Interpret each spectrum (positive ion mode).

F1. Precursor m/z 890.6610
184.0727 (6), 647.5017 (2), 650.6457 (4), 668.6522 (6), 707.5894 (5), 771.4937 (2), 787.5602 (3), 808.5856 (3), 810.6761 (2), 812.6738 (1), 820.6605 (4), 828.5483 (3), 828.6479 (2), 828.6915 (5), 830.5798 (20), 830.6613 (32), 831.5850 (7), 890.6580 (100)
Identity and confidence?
Tentative composition C50H94NNaO8P+. (p = 0.52). Retention time: 8.3 min.
Peak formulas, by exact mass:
- 650.6457 = C42H84NO3+
- 668.6522 = C42H86NO4+
- 787.5602 = C45H81NaO7P+ (loss of C5H13NO)
- 890.6580 = C50H94NNaO8P+ precursor

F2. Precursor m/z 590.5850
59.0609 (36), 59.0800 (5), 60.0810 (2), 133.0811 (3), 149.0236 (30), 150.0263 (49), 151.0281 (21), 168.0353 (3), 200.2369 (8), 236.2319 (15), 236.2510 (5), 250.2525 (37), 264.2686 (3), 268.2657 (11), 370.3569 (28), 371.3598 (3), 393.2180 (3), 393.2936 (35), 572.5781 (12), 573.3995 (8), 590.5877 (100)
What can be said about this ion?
Tentative composition C39H76NO2+. This ion alone may not settle the call. Retention time: 8.3 min.

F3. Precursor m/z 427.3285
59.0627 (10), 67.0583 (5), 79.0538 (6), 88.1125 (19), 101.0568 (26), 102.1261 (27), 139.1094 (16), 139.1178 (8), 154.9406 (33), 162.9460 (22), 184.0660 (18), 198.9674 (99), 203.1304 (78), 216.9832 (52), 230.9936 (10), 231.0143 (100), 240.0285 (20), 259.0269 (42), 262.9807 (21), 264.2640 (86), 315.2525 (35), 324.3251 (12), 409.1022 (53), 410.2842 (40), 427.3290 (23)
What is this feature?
By mass alone: 88.1125 C5H14N+, 79.0538 C6H7+. Retention time: 8.4 min.

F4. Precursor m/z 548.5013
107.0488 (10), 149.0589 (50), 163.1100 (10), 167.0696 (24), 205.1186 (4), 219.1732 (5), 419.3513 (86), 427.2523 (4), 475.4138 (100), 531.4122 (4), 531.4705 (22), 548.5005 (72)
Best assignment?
Likely Irganox 1076, CCCCCCCCCCCCCCCCCCOC(=O)CCc1cc(C(C)(C)C)c(O)c(C(C)(C)C)c1 or a close isomer (C35H62O3, [M+NH4]+). (p = 0.77). Retention time: 8.4 min.
Ranked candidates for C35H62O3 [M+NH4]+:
- Irganox 1076, CCCCCCCCCCCCCCCCCCOC(=O)CCc1cc(C(C)(C)C)c(O)c(C(C)(C)C)c1 0.77
- octadecyl 3-(2,3-ditert-butyl-4-hydroxyphenyl)propanoate, CCCCCCCCCCCCCCCCCCOC(=O)CCc1ccc(O)c(C(C)(C)C)c1C(C)(C)C 0.03
- other 0.20
Peak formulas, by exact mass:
- 107.0488 = C7H7O+
- 149.0589 = C9H9O2+
- 167.0696 = C9H11O3+
- 219.1732 = C15H23O+
- 419.3513 = C27H47O3+ (loss of C8H19N)
- 475.4138 = C31H55O3+ (loss of C4H11N)
- 548.5005 = C35H66NO3+ precursor

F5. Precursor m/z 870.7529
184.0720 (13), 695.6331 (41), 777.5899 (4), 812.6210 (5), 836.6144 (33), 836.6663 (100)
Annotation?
Tentative composition C55H100NO6+. Some main peaks are unassigned, so the spectrum may be mixed. Retention time: 8.5 min.

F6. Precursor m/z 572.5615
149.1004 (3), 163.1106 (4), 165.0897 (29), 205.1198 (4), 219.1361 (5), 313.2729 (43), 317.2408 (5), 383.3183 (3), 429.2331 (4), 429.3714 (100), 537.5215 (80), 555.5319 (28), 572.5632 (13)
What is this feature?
Tentative composition C35H74NO4+. (p = 0.56). Retention time: 8.5 min.
Peak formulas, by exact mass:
- 163.1106 = C11H15O+
- 313.2729 = C19H37O3+
- 537.5215 = C35H69O3+ (loss of H2O + NH3)
- 555.5319 = C35H71O4+ (loss of NH3)
- 572.5632 = C35H74NO4+ precursor

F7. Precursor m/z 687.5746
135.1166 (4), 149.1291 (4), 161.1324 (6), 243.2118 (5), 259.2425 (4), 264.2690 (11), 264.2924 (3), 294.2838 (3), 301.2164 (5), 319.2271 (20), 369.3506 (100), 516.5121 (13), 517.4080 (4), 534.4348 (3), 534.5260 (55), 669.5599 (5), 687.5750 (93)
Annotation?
C47H75O3+; most likely C47H74O3 as [M+H]+. No structure assigned. Class: Steroids and steroid derivatives. This scan alone may not settle the call. (p = 0.70). Retention time: 8.6 min.
Ranked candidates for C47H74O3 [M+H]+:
- CCC(CCCC(CC)C(=O)CC(=O)OC1CCC2(C)C(=CCC3C2CCC2(C)C(C(C)CCCC(C)C)CCC32)C1)CCc1ccccc1 0.09
- other 0.91
Peak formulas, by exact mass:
- 135.1166 = C10H15+
- 161.1324 = C12H17+
- 243.2118 = C18H27+
- 259.2425 = C19H31+
- 301.2164 = C20H29O2+
- 319.2271 = C20H31O3+
- 369.3506 = C27H45+
- 669.5599 = C47H73O2+ (loss of H2O)
- 687.5750 = C47H75O3+ precursor

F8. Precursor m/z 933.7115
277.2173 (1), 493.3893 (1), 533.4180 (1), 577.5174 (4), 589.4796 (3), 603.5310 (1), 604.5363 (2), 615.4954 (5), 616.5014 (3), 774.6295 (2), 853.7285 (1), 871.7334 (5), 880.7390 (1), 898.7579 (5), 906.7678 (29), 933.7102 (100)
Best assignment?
Tentative composition C57H98NaO8+. This ion alone may not settle the call. Retention time: 8.9 min.

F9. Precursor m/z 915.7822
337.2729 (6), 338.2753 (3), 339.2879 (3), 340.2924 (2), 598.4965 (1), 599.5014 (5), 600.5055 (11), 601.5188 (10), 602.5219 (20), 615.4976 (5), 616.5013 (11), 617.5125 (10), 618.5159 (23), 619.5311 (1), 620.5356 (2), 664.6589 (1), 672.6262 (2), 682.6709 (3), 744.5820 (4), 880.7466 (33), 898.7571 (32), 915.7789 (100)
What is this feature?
Tentative composition C57H104NO7+. Retention time: 8.9 min.

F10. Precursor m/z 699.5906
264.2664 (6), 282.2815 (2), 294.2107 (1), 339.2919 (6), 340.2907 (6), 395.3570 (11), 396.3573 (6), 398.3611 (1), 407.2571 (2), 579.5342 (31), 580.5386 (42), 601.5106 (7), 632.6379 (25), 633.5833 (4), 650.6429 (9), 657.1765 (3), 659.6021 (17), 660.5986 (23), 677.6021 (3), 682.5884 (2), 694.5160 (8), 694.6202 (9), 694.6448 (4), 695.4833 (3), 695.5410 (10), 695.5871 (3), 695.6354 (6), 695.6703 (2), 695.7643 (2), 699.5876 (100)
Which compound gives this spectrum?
Ion formula C43H80NaO5+; adduct and structure open. This ion alone may not settle the call. Retention time: 9.0 min.

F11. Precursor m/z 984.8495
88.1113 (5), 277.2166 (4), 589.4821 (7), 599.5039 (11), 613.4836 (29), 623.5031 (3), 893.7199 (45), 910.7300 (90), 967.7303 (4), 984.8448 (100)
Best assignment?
Tentative composition C57H115N3O7P+. This ion alone may not settle the call. Retention time: 9.1 min.

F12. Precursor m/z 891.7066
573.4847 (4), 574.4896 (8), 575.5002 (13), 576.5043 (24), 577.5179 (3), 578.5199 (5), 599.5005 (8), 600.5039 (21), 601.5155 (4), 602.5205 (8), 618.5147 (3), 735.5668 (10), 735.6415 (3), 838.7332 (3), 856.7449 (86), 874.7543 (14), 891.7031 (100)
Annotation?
Ion formula C55H96NaO7+; adduct and structure open. This ion alone may not settle the call. Retention time: 9.2 min.

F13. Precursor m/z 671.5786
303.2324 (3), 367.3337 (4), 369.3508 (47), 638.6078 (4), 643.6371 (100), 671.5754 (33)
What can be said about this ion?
Ion formula C47H75O2+; adduct and structure open. Some main peaks are unassigned, so the spectrum may be mixed. Retention time: 9.3 min.

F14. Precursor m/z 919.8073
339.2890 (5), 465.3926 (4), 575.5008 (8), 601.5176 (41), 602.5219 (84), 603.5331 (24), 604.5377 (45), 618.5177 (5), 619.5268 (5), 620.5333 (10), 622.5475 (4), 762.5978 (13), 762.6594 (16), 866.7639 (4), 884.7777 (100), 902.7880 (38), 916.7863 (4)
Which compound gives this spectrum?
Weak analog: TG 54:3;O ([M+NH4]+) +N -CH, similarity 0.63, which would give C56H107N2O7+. Retention time: 9.4 min.

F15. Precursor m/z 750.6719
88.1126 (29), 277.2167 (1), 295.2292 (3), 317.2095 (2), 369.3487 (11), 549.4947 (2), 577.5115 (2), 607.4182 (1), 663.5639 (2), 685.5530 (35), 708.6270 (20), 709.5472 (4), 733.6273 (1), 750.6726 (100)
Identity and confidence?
Tentative composition C50H88NO3+. (p = 0.65). Retention time: 9.5 min.
Peak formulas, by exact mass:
- 277.2167 = C18H29O2+
- 317.2095 = C20H29O3+
- 369.3487 = C27H45+
- 708.6270 = C47H82NO3+ (loss of C3H6)
- 750.6726 = C50H88NO3+ precursor

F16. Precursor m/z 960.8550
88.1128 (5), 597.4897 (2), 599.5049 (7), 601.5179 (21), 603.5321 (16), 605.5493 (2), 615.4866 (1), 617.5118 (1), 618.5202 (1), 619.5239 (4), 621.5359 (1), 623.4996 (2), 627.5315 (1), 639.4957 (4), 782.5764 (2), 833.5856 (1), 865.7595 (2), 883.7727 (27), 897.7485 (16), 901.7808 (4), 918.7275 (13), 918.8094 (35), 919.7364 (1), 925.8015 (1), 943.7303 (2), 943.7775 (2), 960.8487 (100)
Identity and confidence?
Losses from the precursor: C3H6 to 918.8094, C3H9N to 901.7808. By mass alone: 88.1128 C5H14N+. Retention time: 9.6 min.

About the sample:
Organism or sample type: Mus musculus
Time: 10 months
Treatment: maternal control diet, no BPA
Material: plasma
Title: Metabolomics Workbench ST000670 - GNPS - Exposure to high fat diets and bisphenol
